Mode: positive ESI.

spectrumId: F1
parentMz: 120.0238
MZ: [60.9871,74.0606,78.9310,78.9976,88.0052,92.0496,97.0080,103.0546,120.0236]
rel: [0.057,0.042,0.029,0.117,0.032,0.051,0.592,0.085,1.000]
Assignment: Unknown. RT = 17.9 min

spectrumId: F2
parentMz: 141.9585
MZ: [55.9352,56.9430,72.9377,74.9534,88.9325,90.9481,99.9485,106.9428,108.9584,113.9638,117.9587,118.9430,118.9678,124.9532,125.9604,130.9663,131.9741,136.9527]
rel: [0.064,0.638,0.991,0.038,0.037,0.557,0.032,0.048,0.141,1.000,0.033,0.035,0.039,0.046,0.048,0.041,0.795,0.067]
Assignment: Likely inorganic or metal-containing ion. Confidence 0.80. RT = 17.9 min

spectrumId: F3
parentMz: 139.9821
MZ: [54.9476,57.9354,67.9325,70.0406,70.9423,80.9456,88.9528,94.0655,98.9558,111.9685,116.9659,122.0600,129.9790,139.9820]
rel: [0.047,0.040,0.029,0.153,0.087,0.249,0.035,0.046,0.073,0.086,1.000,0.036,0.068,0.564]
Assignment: Likely inorganic or metal-containing ion. Confidence 0.80. RT = 17.9 min

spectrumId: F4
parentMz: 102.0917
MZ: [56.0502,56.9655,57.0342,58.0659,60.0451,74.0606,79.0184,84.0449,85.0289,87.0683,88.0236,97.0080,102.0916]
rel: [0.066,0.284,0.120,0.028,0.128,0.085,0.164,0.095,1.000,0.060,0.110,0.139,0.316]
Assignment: Tentative composition C5H12NO+. Much of the strong signal is not assigned to this ion. RT = 17.9 min

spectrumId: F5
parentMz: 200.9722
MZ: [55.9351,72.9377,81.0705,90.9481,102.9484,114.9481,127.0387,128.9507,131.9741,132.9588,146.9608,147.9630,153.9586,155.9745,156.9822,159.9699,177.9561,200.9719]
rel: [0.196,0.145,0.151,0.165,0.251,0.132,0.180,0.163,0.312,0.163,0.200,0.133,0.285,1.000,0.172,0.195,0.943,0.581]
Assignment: Likely inorganic or metal-containing ion. Confidence 0.80. RT = 17.9 min

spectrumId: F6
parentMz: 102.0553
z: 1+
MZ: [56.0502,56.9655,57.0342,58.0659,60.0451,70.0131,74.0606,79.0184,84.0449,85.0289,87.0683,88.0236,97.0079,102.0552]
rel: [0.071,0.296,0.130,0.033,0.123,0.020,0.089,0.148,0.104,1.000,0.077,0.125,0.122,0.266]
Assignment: Likely formula C4H7NO2 ([M+H]+, ion C4H8NO2+). Confidence 0.75. RT = 17.9 min.
Ranked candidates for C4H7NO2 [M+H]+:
- 0.17 Acetoacetamide, CC(=O)CC(N)=O
- 0.83 none of these

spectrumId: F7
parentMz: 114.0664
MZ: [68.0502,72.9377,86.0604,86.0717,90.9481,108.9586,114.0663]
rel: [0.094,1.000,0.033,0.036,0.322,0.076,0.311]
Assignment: Tentative composition C4H8N3O+. This scan alone may not settle the call. Much of the strong signal is not assigned to this ion. RT = 17.8 min

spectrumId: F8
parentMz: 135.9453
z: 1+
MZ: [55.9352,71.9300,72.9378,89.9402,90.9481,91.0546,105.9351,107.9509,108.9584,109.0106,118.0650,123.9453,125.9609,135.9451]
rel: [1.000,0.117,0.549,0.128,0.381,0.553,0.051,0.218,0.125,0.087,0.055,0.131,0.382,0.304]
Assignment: Likely inorganic or metal-containing ion. Confidence 0.80. RT = 17.9 min

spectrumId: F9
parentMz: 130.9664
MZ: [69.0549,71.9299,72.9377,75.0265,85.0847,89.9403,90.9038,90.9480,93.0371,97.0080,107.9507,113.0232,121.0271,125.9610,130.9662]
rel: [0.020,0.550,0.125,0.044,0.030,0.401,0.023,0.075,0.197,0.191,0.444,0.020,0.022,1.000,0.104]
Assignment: Likely inorganic or metal-containing ion. Confidence 0.80. RT = 17.9 min

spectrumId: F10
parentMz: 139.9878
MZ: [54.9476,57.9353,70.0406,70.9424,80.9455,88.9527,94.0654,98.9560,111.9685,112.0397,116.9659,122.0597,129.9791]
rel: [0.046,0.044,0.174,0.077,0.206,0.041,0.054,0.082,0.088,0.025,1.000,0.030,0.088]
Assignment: Likely inorganic or metal-containing ion. Confidence 0.80. RT = 17.9 min

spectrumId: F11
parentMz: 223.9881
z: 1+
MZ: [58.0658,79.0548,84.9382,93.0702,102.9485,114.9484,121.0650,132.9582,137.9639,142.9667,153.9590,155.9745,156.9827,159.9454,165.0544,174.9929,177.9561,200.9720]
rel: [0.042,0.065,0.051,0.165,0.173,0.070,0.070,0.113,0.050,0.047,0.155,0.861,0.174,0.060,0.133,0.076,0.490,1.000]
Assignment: Likely inorganic or metal-containing ion. Confidence 0.80. RT = 17.9 min

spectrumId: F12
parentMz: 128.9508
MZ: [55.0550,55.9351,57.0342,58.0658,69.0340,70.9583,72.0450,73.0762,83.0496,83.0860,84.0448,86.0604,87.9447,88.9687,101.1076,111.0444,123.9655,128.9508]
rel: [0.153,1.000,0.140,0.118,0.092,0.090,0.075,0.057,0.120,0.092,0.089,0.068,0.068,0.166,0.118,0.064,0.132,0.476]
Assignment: Likely inorganic or metal-containing ion. This scan alone may not settle the call. Confidence 0.78. RT = 17.9 min

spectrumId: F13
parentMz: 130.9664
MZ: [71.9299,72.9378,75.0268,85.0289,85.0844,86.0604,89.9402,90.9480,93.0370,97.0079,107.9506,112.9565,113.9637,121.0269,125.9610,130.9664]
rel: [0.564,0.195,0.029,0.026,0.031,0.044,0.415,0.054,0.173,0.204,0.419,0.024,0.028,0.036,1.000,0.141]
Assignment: Likely inorganic or metal-containing ion. Confidence 0.80. RT = 17.8 min

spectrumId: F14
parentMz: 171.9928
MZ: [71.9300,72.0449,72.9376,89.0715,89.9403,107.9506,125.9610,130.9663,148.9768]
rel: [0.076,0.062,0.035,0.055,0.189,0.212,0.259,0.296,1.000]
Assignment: Likely inorganic or metal-containing ion. Confidence 0.80. RT = 17.9 min

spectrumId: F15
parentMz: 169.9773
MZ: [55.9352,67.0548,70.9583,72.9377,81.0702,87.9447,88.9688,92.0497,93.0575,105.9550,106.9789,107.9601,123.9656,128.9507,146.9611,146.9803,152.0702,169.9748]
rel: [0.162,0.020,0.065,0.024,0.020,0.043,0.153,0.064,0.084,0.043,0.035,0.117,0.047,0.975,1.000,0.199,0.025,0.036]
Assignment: Likely inorganic or metal-containing ion. Confidence 0.80. RT = 17.9 min

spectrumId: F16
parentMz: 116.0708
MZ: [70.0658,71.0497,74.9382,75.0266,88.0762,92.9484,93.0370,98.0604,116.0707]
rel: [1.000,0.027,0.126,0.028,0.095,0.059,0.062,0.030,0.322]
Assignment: [M+H]+ of C5H9NO2; probably Proline, O=C(O)C1CCCN1 or a near isomer. Confidence 0.72. RT = 17.9 min.
Ranked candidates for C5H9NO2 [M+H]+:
- 0.36 Proline, O=C(O)C1CCCN1
- 0.64 none of these

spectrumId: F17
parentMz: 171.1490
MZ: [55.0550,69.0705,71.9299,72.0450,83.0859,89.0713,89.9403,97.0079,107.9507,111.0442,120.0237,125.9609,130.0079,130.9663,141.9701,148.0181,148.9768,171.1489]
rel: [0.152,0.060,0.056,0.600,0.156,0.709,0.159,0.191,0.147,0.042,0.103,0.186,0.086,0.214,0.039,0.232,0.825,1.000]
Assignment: Tentative composition C9H19N2O+. RT = 17.9 min

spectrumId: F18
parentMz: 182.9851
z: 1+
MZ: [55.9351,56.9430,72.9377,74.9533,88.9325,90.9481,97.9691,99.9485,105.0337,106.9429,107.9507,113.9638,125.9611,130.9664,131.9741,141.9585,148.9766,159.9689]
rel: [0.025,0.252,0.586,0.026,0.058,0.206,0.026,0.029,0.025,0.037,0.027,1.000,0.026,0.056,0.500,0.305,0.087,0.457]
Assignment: Likely inorganic or metal-containing ion. Confidence 0.80. RT = 17.9 min

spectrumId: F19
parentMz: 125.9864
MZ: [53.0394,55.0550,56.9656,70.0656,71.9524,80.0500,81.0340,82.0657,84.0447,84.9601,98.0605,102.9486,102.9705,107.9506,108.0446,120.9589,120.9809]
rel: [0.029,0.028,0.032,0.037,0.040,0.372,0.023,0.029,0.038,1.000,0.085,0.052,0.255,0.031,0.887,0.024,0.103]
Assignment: Reads as calcium adduct ion (CaC3H4NO2+). Confidence 0.65. RT = 17.9 min

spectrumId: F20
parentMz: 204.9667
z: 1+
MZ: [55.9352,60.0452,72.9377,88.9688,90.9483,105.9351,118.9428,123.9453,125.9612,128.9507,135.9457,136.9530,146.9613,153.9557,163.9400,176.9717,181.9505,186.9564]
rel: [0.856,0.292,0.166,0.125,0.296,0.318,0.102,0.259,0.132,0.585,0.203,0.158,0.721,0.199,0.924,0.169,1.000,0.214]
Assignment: Likely inorganic or metal-containing ion. Confidence 0.80. RT = 17.9 min

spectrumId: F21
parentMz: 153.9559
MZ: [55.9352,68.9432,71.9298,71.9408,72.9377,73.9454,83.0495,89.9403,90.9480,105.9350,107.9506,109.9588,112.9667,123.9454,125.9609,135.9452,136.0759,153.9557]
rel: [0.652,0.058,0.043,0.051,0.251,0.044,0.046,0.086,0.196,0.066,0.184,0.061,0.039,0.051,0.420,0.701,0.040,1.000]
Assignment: Likely inorganic or metal-containing ion. Confidence 0.80. RT = 17.9 min

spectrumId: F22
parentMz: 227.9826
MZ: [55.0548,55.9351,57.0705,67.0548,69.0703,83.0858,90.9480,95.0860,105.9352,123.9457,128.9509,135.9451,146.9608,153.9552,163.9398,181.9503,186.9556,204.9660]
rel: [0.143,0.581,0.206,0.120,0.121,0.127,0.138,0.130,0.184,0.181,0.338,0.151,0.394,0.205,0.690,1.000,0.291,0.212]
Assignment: Likely inorganic or metal-containing ion. Confidence 0.80. RT = 17.9 min

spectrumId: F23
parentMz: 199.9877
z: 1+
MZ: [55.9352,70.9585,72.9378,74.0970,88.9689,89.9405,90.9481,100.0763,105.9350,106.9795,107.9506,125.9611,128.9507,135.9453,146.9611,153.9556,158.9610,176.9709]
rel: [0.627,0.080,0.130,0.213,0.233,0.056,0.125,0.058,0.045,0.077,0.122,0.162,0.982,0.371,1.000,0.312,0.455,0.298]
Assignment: Likely inorganic or metal-containing ion. Confidence 0.80. RT = 17.9 min

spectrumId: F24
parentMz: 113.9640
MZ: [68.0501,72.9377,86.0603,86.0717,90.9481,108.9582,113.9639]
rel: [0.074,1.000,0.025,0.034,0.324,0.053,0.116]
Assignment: Reads as iron adduct ion (FeC2H4NO+). Confidence 0.97. RT = 17.9 min

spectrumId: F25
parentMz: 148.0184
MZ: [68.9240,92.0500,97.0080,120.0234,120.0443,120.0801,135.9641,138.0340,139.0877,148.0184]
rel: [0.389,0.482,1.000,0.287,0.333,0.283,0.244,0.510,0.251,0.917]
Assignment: Losses from the precursor: CO to 120.0234. RT = 17.9 min

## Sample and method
Organism: Homo sapiens
Study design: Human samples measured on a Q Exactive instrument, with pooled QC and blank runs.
This injection: method: Q Exactive
Dataset: data grenoble-08-06-2020-blabla
